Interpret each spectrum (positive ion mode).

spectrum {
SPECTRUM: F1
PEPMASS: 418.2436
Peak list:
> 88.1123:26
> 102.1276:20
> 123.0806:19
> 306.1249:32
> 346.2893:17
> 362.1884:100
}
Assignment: Small ions: 123.0806 C8H11O+, 102.1276 C6H16N+, 88.1123 C5H14N+. Formula: undetermined. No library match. Eluted at 4.6 min. Energy setting: 30.

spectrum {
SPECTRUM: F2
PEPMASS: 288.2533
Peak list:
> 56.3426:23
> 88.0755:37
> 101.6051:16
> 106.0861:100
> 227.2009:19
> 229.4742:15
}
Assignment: [M+H]+ of C16H33NO3: Lauryl diethanolamide, CCCCCCCCCCCC(=O)N(CCO)CCO, or an isomer much like it. Class: Fatty Acyls. The spectrum may be mixed. Eluted at 4.6 min. Energy setting: 30.
Ranked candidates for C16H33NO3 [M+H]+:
- Lauryl diethanolamide, CCCCCCCCCCCC(=O)N(CCO)CCO, p=0.16
- something else, p=0.84
Peak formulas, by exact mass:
- 88.0755 C4H10NO+
- 106.0861 C4H12NO2+
- 227.2009 C14H27O2+ loss of C2H7NO

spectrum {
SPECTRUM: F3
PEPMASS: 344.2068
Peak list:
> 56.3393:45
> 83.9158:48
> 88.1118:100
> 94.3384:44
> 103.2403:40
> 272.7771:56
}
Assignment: Best ion formula, uncertain: C17H30NO6+. A better scan would help confirm this. Much of the strong signal is not assigned to this ion. The spectrum may be mixed. Eluted at 4.6 min. Energy setting: 30.

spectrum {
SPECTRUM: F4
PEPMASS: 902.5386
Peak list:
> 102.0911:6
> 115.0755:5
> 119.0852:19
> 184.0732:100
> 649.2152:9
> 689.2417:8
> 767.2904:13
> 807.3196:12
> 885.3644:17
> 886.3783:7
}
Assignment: Small ions: 119.0852 C9H11+, 102.0911 C5H12NO+. Formula: undetermined. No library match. The spectrum may be mixed. Eluted at 4.6 min. Energy setting: 30.

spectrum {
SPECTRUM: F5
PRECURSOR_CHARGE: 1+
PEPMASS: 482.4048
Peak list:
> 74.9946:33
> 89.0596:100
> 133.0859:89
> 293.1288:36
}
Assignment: Composition C25H56NO7+; not identified further. Class: Organooxygen compounds. A better scan would help confirm this. The spectrum may be mixed. Eluted at 4.6 min. Energy setting: 30.

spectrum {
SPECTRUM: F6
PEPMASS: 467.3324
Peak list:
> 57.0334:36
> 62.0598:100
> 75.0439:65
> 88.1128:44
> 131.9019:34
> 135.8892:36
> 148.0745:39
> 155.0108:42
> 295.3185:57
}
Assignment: Tentatively the lipid LPE O-18:1 (C23H48NO6P, [M+H]+). The selected precursor is its M+1 isotope peak. Eluted at 4.6 min. Energy setting: 30.

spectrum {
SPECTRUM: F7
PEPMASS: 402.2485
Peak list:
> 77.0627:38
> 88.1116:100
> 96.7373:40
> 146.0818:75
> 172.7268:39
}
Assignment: Best ion formula, uncertain: C20H36NO7+. This ion alone may not settle the call. The spectrum may be mixed. Eluted at 4.6 min. Energy setting: 30.
Peak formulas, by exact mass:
- 88.1116 C5H14N+
- 146.0818 C6H12NO3+

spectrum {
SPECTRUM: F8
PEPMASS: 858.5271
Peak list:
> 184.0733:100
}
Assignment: Best ion formula, uncertain: C46H78NNaO10P+. This ion alone may not settle the call. Eluted at 4.7 min. Energy setting: 30.

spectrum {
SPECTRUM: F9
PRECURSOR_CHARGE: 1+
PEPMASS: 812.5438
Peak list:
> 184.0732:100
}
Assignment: Best ion formula, uncertain: C44H79NO10P+. Class: Glycerophospholipids. Eluted at 4.7 min. Energy setting: 30.
Peak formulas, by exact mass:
- 184.0732 C5H15NO4P+

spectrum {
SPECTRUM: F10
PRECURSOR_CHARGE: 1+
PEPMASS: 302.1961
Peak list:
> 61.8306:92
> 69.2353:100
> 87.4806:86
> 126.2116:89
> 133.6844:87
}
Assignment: Best ion formula, uncertain: C15H28NO5+. A better scan would help confirm this. Much of the strong signal is not assigned to this ion. Eluted at 4.7 min. Energy setting: 30.

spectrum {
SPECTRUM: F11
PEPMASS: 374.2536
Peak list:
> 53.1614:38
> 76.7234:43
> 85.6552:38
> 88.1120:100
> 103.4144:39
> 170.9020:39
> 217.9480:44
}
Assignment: Best ion formula, uncertain: C19H36NO6+. A better scan would help confirm this. Much of the strong signal is not assigned to this ion. The spectrum may be mixed. Eluted at 4.7 min. Energy setting: 30.

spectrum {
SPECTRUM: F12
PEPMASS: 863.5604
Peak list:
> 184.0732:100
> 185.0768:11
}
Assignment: Best ion formula, uncertain: C48H81NO10P+. The selected precursor is its M+1 isotope peak. Eluted at 4.7 min. Energy setting: 30.

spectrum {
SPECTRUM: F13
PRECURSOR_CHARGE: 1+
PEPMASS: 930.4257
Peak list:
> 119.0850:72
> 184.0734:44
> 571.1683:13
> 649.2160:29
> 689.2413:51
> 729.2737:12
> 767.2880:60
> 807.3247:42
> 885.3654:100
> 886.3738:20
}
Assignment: Neutral losses: C2H7N to 885.3654. Small ions: 119.0850 C9H11+. Formula: undetermined. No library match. Eluted at 4.7 min. Energy setting: 30.

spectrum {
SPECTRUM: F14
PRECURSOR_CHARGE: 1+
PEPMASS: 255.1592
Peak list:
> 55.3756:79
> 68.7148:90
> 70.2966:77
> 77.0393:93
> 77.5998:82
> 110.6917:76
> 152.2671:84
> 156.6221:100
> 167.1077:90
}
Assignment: Best ion formula, uncertain: C14H23O4+. A better scan would help confirm this. Much of the strong signal is not assigned to this ion. The spectrum may be mixed. Eluted at 4.7 min. Energy setting: 30.

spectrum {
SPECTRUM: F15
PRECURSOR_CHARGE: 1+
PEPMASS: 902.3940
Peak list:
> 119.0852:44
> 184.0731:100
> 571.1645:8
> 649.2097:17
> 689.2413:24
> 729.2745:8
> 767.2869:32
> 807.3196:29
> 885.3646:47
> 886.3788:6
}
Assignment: Neutral losses: NH3 to 885.3646. Small ions: 119.0852 C9H11+. Formula: undetermined. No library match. Eluted at 4.7 min. Energy setting: 30.

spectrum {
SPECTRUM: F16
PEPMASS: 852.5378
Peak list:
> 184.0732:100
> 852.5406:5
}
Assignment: Best ion formula, uncertain: C46H79NO11P+. Class: Glycerophospholipids. Eluted at 4.7 min. Energy setting: 30.
Peak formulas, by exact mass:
- 184.0732 C5H15NO4P+
- 852.5406 C46H79NO11P+ precursor

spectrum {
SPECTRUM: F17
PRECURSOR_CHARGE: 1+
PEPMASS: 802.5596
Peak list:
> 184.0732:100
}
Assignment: Best ion formula, uncertain: C43H81NO10P+. Eluted at 4.7 min. Energy setting: 30.
Peak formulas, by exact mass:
- 184.0732 C5H15NO4P+

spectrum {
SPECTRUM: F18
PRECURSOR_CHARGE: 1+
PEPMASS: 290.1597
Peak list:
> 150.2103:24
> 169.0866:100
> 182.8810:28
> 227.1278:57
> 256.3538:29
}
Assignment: Composition C13H24NO6+; not identified further. A better scan would help confirm this. Eluted at 4.7 min. Energy setting: 30.

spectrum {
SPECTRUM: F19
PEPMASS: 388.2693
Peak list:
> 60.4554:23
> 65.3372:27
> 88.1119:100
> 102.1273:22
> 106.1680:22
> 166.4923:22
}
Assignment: Best ion formula, uncertain: C20H38NO6+. This ion alone may not settle the call. The spectrum may be mixed. Eluted at 4.7 min. Energy setting: 30.
Peak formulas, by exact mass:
- 88.1119 C5H14N+
- 102.1273 C6H16N+

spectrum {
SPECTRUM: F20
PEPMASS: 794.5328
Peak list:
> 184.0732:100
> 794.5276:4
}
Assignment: Likely the lipid PC 36:6;O (C44H76NO9P, [M+H]+). Eluted at 4.7 min. Energy setting: 30.
Peak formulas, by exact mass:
- 184.0732 C5H15NO4P+
- 794.5276 C44H77NO9P+ precursor

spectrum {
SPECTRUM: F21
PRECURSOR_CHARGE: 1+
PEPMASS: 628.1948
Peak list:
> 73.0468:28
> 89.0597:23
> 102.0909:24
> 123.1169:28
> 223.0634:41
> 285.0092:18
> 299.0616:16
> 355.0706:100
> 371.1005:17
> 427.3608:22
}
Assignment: Likely siloxane background ion. Eluted at 4.7 min. Energy setting: 30.

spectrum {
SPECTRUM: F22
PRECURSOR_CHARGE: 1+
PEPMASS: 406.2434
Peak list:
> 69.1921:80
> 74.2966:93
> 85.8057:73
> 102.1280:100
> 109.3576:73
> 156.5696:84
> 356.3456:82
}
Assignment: Best ion formula, uncertain: C19H36NO8+. A better scan would help confirm this. Much of the strong signal is not assigned to this ion. Eluted at 4.7 min. Energy setting: 30.

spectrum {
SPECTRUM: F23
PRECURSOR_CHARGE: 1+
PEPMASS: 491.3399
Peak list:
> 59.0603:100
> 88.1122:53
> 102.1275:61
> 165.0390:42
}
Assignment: Best ion formula, uncertain: C28H48N2O3P+. This ion alone may not settle the call. Eluted at 4.7 min. Energy setting: 30.
Peak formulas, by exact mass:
- 59.0603 C2H7N2+
- 88.1122 C5H14N+
- 102.1275 C6H16N+

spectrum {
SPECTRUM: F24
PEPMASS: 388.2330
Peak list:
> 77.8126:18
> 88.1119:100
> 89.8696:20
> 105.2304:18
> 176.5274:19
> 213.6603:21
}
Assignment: Best ion formula, uncertain: C19H34NO7+. This ion alone may not settle the call. The spectrum may be mixed. Eluted at 4.7 min. Energy setting: 30.
Peak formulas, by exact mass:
- 88.1119 C5H14N+

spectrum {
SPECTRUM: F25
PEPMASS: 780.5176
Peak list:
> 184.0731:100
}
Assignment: Best ion formula, uncertain: C43H75NO9P+. Eluted at 4.7 min. Energy setting: 30.
Peak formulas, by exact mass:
- 184.0731 C5H15NO4P+

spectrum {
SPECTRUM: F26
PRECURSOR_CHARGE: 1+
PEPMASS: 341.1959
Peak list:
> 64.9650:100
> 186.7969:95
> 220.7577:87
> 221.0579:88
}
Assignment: Best ion formula, uncertain: C18H29O6+. This ion alone may not settle the call. Much of the strong signal is not assigned to this ion. The spectrum may be mixed. Eluted at 4.7 min. Energy setting: 30.

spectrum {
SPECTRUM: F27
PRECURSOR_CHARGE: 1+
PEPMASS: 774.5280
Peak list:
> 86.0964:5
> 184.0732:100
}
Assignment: Best ion formula, uncertain: C41H77NO10P+. This ion alone may not settle the call. Eluted at 4.7 min. Energy setting: 30.
Peak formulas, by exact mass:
- 86.0964 C5H12N+
- 184.0732 C5H15NO4P+

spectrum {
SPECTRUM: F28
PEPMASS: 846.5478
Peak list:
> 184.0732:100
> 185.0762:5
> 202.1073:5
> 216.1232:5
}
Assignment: Best ion formula, uncertain: C44H81NO12P+. The spectrum may be mixed. Eluted at 4.7 min. Energy setting: 30.
Peak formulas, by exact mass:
- 184.0732 C5H15NO4P+
- 202.1073 C9H16NO4+
- 216.1232 C10H18NO4+

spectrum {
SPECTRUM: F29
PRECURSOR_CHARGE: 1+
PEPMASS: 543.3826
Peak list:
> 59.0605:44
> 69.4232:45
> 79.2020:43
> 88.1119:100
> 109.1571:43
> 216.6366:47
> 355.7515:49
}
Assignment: Composition C29H55N2O5S+; not identified further. A better scan would help confirm this. Much of the strong signal is not assigned to this ion. Eluted at 4.7 min. Energy setting: 30.

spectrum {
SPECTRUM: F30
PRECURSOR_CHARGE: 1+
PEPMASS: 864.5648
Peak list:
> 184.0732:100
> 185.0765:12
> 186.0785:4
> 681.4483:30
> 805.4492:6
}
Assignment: Best ion formula, uncertain: C48H81NO10P+. The selected precursor is its M+2 isotope peak. Eluted at 4.7 min. Energy setting: 30.

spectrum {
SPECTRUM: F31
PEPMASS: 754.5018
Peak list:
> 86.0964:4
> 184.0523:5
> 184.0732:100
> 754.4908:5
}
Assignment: Best ion formula, uncertain: C41H73NO9P+. This ion alone may not settle the call. Eluted at 4.8 min. Energy setting: 30.
Peak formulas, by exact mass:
- 86.0964 C5H12N+
- 184.0732 C5H15NO4P+

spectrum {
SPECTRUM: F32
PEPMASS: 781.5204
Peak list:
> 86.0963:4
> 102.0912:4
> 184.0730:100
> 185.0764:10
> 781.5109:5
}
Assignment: Best ion formula, uncertain: C43H75NO9P+. Eluted at 4.8 min. Energy setting: 30.

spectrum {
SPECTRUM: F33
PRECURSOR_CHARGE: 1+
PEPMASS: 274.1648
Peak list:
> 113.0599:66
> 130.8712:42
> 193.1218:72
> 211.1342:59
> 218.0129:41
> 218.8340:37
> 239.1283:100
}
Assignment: Composition C13H24NO5+; not identified further. A better scan would help confirm this. Eluted at 4.8 min. Energy setting: 30.

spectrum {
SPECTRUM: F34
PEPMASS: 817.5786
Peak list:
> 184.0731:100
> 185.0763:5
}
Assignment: Tentatively the lipid PC 36:3;O2 (C44H82NO10P, [M+H]+). The selected precursor is its M+1 isotope peak. The spectrum may be mixed. Eluted at 4.8 min. Energy setting: 30.

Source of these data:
Sample origin: Caenorhabditis elegans
Instrument: Thermo Orbitrap ID-X Tribrid
Method: positive mode lipidomics, C18
Material: whole worms (day 1 adults)
Medium: NGM plates with OP50, 51 mM NaCl
Time: day 1 adult
Genotype: wild type
Sample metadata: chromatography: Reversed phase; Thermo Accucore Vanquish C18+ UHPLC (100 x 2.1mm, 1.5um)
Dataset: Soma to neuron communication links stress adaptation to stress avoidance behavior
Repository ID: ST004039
